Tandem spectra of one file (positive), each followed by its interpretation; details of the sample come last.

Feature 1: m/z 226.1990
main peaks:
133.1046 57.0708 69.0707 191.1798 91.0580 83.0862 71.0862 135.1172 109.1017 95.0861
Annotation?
No formula scored well. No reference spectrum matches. It comes off at 36.9 min.

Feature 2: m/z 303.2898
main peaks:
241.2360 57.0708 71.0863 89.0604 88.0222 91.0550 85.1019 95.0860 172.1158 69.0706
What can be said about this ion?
Ion C18H39O3+, likely [M+H]+ of C18H38O3; structure open. Confidence 0.86. It comes off at 36.8 min.
Annotated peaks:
57.0708 C4H9+
69.0706 C5H9+
71.0863 C5H11+
85.1019 C6H13+
95.0860 C7H11+

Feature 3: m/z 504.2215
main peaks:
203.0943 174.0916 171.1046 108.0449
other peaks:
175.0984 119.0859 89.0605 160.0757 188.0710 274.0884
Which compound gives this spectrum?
Low-mass fragments fit 119.0859 C9H11+, 108.0449 C6H6NO+, 89.0605 C4H9O2+. No formula scored well. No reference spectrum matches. It comes off at 36.9 min.

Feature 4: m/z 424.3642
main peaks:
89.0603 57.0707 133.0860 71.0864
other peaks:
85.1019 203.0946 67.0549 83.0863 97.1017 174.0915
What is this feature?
Likely Laureth-5, CCCCCCCCCCCCOCCOCCOCCOCCOCCO or a close isomer (C22H46O6, [M+NH4]+). Confidence 0.90. It comes off at 36.9 min.
Annotated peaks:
57.0707 C4H9+
67.0549 C5H7+
71.0864 C5H11+
83.0863 C6H11+
85.1019 C6H13+
97.1017 C7H13+
Ranked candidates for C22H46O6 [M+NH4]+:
Laureth-5, CCCCCCCCCCCCOCCOCCOCCOCCOCCO: 33%
CCCCCC(C)CCCCCOCCOCCOCCOCCOCCO: 7%
CCCCCCCCC(C)CCOCCOCCOCCOCCOCCO: 6%
CCCCCCC(C)CCCCOCCOCCOCCOCCOCCO: 3%
not listed: 51%

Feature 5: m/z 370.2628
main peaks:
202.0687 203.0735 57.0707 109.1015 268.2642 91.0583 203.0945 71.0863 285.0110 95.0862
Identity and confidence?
Low-mass fragments fit 109.1015 C8H13+, 95.0862 C7H11+, 71.0863 C5H11+, 57.0707 C4H9+. No formula scored well. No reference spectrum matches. It comes off at 36.9 min.

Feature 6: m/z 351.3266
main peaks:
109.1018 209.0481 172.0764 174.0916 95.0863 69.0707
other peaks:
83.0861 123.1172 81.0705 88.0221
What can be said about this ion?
Tentative composition C23H43O2+. Confidence 0.57. It comes off at 36.9 min.
Annotated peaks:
69.0707 C5H9+
81.0705 C6H9+
83.0861 C6H11+
95.0863 C7H11+
109.1018 C8H13+
123.1172 C9H15+

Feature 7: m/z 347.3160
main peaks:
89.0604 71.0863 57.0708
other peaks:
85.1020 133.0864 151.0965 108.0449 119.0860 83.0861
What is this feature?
[M+H]+ of C20H42O4; a weak lead is 2-[2-(2-tetradecoxyethoxy)ethoxy]ethanol, CCCCCCCCCCCCCCOCCOCCOCCO or something close to it. Class: Organooxygen compounds. Confidence 0.52. It comes off at 36.8 min.
Annotated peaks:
57.0708 C4H9+
71.0863 C5H11+
83.0861 C6H11+
85.1020 C6H13+
119.0860 C9H11+
151.0965 C6H15O4+
Ranked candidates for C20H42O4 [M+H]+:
2-[2-(2-tetradecoxyethoxy)ethoxy]ethanol, CCCCCCCCCCCCCCOCCOCCOCCO: 41%
not listed: 59%

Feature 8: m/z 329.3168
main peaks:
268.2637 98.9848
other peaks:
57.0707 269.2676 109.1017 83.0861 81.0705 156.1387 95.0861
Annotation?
[M+H]+ of C19H40N2O2; a weak lead is N,N-dimethyl-3-(tetradecanoylamino)propan-1-amine oxide, CCCCCCCCCCCCCC(=O)NCCC[N+](C)(C)[O-] or something close to it. Class: Fatty Acyls. Confidence 0.54. It comes off at 36.9 min.
Annotated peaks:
57.0707 C4H9+
83.0861 C6H11+
109.1017 C8H13+
268.2637 C17H34NO+ loss of C2H7NO
Ranked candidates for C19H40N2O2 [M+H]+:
N,N-dimethyl-3-(tetradecanoylamino)propan-1-amine oxide, CCCCCCCCCCCCCC(=O)NCCC[N+](C)(C)[O-]: 54%
not listed: 46%

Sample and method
Source given for the study: environmental samples
Material: fracking fluid
Method: amino acid targeted analysis
Study: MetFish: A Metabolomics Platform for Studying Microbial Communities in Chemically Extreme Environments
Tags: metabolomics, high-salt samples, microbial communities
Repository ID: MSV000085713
